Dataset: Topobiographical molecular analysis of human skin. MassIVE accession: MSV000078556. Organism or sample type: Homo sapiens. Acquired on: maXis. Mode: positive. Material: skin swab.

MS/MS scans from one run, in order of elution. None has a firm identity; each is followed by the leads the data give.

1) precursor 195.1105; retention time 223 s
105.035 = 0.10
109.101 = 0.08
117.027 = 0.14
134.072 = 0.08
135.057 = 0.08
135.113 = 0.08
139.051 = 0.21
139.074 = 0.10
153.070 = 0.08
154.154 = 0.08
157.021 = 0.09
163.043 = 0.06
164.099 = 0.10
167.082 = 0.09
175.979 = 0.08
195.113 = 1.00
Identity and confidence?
Tentative composition C10H15N2O2+. A better scan would help confirm this.

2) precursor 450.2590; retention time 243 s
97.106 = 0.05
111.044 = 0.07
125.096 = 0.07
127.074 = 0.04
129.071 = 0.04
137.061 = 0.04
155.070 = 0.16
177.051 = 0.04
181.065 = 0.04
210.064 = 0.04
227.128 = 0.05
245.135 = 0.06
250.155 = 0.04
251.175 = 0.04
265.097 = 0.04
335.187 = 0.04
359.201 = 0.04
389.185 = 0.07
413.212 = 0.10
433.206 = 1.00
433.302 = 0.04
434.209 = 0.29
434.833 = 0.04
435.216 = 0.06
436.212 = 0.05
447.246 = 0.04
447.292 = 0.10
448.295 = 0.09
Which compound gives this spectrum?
Tentative composition C23H36N3O6+. The call may need more than this one scan. Some main peaks are unassigned, so the spectrum may be mixed.

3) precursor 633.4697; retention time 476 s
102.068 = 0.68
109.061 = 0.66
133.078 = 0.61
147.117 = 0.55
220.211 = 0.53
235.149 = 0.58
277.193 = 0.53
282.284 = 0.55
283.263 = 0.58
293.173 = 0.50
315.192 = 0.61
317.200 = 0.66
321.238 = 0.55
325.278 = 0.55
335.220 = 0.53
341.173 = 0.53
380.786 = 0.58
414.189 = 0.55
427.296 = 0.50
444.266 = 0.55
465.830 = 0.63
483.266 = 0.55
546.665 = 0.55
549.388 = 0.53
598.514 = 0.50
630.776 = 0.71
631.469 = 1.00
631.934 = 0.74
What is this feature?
Tentative composition C36H66NaO7+. The call may need more than this one scan.

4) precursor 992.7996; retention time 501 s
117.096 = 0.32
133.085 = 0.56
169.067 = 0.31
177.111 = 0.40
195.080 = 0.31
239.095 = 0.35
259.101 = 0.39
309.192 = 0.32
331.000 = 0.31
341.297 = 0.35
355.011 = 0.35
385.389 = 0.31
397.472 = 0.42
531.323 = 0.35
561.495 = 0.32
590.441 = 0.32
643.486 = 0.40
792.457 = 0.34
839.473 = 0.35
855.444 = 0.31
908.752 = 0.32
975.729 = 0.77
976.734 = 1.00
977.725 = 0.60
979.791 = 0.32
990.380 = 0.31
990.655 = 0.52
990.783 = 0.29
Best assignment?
Tentative composition C61H111KNO6+. This ion alone may not settle the call.
